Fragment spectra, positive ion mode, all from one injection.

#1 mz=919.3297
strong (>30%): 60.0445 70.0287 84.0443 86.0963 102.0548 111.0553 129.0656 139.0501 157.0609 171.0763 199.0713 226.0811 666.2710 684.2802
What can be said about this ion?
Low-mass fragments fit 171.0763 C7H11N2O3+, 157.0609 C6H9N2O3+, 139.0501 C6H7N2O2+, 129.0656 C5H9N2O2+, 111.0553 C5H7N2O+, 102.0548 C4H8NO2+, 86.0963 C5H12N+, 84.0443 C4H6NO+, 70.0287 C3H4NO+, 60.0445 C2H6NO+. Retention time: 3.2 min.

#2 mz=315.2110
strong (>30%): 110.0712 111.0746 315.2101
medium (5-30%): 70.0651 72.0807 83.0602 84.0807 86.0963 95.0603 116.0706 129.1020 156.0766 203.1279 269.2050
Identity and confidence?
Ion formula C15H28N3O4+; adduct and structure open. The selected precursor is its M+1 isotope peak. Confidence 0.93. Retention time: 3.3 min.

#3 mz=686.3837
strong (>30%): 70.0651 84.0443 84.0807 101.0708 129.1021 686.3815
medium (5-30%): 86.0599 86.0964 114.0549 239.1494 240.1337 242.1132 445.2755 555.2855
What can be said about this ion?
Candidate ion formulas, none certain: C33H56N3O12+, score 0.55. If right, neutral C33H55N3O12, [M+H]+. Assuming C33H56N3O12+: main product ions: 445.2755 C18H41N2O10+, 242.1132 C10H16N3O4+, 240.1337 C11H18N3O3+, 239.1494 C10H23O6+, 129.1021 C6H13N2O+, 114.0549 C5H8NO2+, 101.0708 C4H9N2O+, 86.0964 C5H12N+, 86.0599 C4H8NO+, 84.0807 C5H10N+, 84.0443 C4H6NO+, 70.0651 C4H8N+. Retention time: 3.4 min.

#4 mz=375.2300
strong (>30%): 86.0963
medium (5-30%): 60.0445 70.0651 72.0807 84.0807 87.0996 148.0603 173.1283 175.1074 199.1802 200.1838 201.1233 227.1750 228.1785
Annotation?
Low-mass fragments fit 173.1283 C8H17N2O2+, 148.0603 C5H10NO4+, 86.0963 C5H12N+, 84.0807 C5H10N+, 72.0807 C4H10N+, 70.0651 C4H8N+, 60.0445 C2H6NO+. Candidate ion formulas, none certain: C18H35N2O4S+, score 0.10. Retention time: 3.4 min.

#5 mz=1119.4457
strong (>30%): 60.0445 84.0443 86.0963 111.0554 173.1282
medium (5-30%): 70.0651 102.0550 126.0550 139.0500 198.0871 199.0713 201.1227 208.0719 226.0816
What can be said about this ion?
Low-mass fragments fit 173.1282 C8H17N2O2+, 139.0500 C6H7N2O2+, 126.0550 C6H8NO2+, 111.0554 C5H7N2O+, 102.0550 C4H8NO2+, 86.0963 C5H12N+, 84.0443 C4H6NO+, 70.0651 C4H8N+, 60.0445 C2H6NO+. Retention time: 3.7 min.

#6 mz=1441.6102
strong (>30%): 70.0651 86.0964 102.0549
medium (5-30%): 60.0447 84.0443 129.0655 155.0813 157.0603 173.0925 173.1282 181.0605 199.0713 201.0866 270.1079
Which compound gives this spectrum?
Low-mass fragments fit 173.1282 C8H17N2O2+, 173.0925 C7H13N2O3+, 157.0603 C6H9N2O3+, 155.0813 C7H11N2O2+, 129.0655 C5H9N2O2+, 102.0549 C4H8NO2+, 86.0964 C5H12N+, 84.0443 C4H6NO+, 70.0651 C4H8N+, 60.0447 C2H6NO+. Retention time: 3.9 min.

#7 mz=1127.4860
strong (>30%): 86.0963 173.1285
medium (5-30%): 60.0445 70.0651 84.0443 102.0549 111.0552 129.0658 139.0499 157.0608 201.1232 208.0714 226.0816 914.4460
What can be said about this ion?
Low-mass fragments fit 173.1285 C8H17N2O2+, 157.0608 C6H9N2O3+, 139.0499 C6H7N2O2+, 129.0658 C5H9N2O2+, 111.0552 C5H7N2O+, 102.0549 C4H8NO2+, 86.0963 C5H12N+, 84.0443 C4H6NO+, 70.0651 C4H8N+, 60.0445 C2H6NO+. Retention time: 4.2 min.

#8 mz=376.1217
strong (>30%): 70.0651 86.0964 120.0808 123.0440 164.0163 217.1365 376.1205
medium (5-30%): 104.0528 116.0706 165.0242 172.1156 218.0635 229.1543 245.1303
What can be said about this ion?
Low-mass fragments fit 123.0440 C7H7O2+, 120.0808 C8H10N+, 116.0706 C5H10NO2+, 86.0964 C5H12N+, 70.0651 C4H8N+. Retention time: 4.4 min.

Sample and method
Sample origin: Mus musculus
Acquired on: Q Exactive
Project: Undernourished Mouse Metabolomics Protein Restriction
